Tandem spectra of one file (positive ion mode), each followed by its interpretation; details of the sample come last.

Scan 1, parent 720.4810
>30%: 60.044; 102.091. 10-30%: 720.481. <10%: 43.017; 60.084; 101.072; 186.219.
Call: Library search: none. Ranked ion formulas (unconfirmed): C37H71NO10P+ (72% of fragment height). Low-mass fragments fit 60.044 C2H6NO+, 43.017 C2H3O+. It comes off at 8.3 min.

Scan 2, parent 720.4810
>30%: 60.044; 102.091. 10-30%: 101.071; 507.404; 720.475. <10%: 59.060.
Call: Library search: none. No confident formula. Low-mass fragments fit 101.071 C4H9N2O+, 60.044 C2H6NO+, 59.060 C2H7N2+. It comes off at 8.4 min.

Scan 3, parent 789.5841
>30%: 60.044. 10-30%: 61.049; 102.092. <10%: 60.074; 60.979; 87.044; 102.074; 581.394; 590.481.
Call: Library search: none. No confident formula. Low-mass fragments fit 102.092 C5H12NO+, 87.044 C4H7O2+, 60.044 C2H6NO+. It comes off at 8.3 min.

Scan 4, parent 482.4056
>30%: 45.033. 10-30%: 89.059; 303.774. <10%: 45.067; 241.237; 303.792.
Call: Tentative composition C25H56NO7+. (p = 0.64). It comes off at 8.3 min.
Ranked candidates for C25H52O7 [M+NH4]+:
  CCCCCCCCCCCCCOCCOCCOCCOCCOCCOCCO, p=0.48
  something else, p=0.52
Peak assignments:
  45.033 = C2H5O+

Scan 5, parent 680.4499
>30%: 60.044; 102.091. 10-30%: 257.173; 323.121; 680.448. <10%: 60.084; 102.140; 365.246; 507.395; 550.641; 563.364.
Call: Tentatively the lipid PS 28:0 (C34H66NO10P, [M+H]+). This scan alone may not settle the call. (p = 0.61). It comes off at 8.3 min.
Peak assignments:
  60.044 = C2H6NO+
  102.091 = C5H12NO+
  257.173 = C14H25O4+
  507.395 = C31H56O3P+
  680.448 = precursor

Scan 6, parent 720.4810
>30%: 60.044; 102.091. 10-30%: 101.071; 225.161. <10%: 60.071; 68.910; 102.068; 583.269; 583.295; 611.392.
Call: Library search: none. No confident formula. Low-mass fragments fit 101.071 C4H9N2O+, 60.044 C2H6NO+. It comes off at 8.3 min.

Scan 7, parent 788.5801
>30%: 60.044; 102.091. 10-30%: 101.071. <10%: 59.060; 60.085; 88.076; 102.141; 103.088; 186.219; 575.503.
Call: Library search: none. No confident formula. Low-mass fragments fit 101.071 C4H9N2O+, 88.076 C4H10NO+, 60.044 C2H6NO+. It comes off at 8.3 min.

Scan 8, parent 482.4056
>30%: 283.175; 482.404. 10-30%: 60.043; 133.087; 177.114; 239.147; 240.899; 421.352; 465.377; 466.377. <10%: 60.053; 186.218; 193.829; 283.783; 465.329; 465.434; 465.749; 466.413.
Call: C25H56NO7+; most likely C25H52O7 as [M+NH4]+. No structure assigned. Likely class: Organooxygen compounds. (p = 0.87). It comes off at 8.3 min.
Ranked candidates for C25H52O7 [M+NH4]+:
  CCCCCCCCCCCCCOCCOCCOCCOCCOCCOCCO, p=0.22
  CCCCCCCCCCCC(C)OCCOCCOCCOCCOCCOCCO (in silico), p=0.10
  something else, p=0.68
Peak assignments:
  239.147 = C10H23O6+
  283.175 = C12H27O7+
  421.352 = C23H49O6+
  465.377 = C25H53O7+
  482.404 = precursor

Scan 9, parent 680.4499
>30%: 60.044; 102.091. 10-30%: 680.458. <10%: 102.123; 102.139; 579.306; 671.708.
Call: Tentatively the lipid PS 28:0 (C34H66NO10P, [M+H]+). This scan alone may not settle the call. (p = 0.67). It comes off at 8.3 min.
Peak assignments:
  60.044 = C2H6NO+
  102.091 = C5H12NO+

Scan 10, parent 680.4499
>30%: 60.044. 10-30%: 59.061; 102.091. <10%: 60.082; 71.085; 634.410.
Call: Tentatively the lipid PS 28:0 (C34H66NO10P, [M+H]+). This scan alone may not settle the call. (p = 0.67). It comes off at 8.3 min.
Peak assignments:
  60.044 = C2H6NO+
  71.085 = C5H11+
  102.091 = C5H12NO+
  634.410 = C32H61NO9P+

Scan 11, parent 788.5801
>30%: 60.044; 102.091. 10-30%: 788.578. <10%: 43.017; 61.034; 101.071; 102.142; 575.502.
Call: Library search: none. No confident formula. Low-mass fragments fit 101.071 C4H9N2O+, 60.044 C2H6NO+, 43.017 C2H3O+. It comes off at 8.3 min.

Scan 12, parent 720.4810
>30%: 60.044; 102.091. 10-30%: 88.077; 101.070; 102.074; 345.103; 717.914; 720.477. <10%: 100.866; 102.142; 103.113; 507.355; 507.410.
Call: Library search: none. No confident formula. Low-mass fragments fit 101.070 C4H9N2O+, 60.044 C2H6NO+. It comes off at 8.4 min.

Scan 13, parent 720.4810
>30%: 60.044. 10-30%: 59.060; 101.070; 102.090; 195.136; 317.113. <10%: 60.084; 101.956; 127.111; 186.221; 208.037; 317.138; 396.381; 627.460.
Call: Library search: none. No confident formula. Low-mass fragments fit 101.070 C4H9N2O+, 60.044 C2H6NO+, 59.060 C2H7N2+. It comes off at 8.3 min.

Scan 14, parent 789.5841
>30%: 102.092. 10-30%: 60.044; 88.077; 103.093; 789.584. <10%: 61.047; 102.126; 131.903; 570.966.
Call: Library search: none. No confident formula. Low-mass fragments fit 102.092 C5H12NO+, 88.077 C4H10NO+, 60.044 C2H6NO+. It comes off at 8.3 min.

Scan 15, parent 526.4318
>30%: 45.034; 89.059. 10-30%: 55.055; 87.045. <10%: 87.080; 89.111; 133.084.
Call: C27H60NO8+; most likely C27H56O8 as [M+NH4]+. No structure assigned. Likely class: Organooxygen compounds. (p = 0.77). It comes off at 8.3 min.
Ranked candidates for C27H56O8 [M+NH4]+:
  CCCCCCCCCCCCCOCCOCCOCCOCCOCCOCCOCCO, p=0.09
  CC(C)CCCCCCCCCCOCCOCCOCCOCCOCCOCCOCCO, p=0.05
  something else, p=0.86
Peak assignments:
  45.034 = C2H5O+
  55.055 = C4H7+
  87.045 = C4H7O2+

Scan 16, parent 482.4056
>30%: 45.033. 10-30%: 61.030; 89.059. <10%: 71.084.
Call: C25H56NO7+; most likely C25H52O7 as [M+NH4]+. No structure assigned. This scan alone may not settle the call. (p = 0.79). It comes off at 8.3 min.
Ranked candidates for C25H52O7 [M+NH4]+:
  CCCCCCCCCCCCCOCCOCCOCCOCCOCCOCCO, p=0.09
  CCCCCCCCCCCC(C)OCCOCCOCCOCCOCCOCCO (in silico), p=0.05
  something else, p=0.86
Peak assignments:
  45.033 = C2H5O+

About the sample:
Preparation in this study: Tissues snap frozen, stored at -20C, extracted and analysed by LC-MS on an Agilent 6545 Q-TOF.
Run type: standard
Title: Thapsia Chemical Defense
